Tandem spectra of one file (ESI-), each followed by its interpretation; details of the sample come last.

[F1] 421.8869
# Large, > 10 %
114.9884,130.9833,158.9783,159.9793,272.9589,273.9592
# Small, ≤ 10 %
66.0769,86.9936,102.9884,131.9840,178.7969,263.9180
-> Reads as inorganic or metal-containing ion.

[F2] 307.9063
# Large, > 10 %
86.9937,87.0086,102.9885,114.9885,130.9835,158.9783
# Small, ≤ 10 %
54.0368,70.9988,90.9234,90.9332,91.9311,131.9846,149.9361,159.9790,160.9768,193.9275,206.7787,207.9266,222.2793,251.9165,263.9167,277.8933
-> Reads as inorganic or metal-containing ion.

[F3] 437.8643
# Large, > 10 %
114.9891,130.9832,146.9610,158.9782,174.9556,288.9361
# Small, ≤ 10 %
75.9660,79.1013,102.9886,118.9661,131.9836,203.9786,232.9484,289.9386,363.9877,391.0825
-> Reads as inorganic or metal-containing ion.

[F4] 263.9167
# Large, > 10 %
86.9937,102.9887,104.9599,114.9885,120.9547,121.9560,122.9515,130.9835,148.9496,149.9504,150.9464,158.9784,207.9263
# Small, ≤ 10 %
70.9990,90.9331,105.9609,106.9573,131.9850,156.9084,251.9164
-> Reads as inorganic or metal-containing ion.

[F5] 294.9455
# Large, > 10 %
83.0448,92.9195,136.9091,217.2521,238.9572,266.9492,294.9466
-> Reads as inorganic or metal-containing ion.

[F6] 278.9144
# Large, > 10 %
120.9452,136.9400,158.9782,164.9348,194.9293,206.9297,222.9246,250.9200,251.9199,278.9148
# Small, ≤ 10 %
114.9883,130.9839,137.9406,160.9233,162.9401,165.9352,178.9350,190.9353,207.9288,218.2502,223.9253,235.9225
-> Reads as inorganic or metal-containing ion.

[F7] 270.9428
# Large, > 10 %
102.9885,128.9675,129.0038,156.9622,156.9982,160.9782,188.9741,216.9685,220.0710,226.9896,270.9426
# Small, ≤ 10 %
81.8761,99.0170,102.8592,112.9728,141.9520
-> Reads as inorganic or metal-containing ion.

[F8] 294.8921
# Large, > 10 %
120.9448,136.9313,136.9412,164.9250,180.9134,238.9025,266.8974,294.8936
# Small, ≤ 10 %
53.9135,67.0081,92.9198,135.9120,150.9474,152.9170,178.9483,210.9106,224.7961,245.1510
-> Reads as inorganic or metal-containing ion.
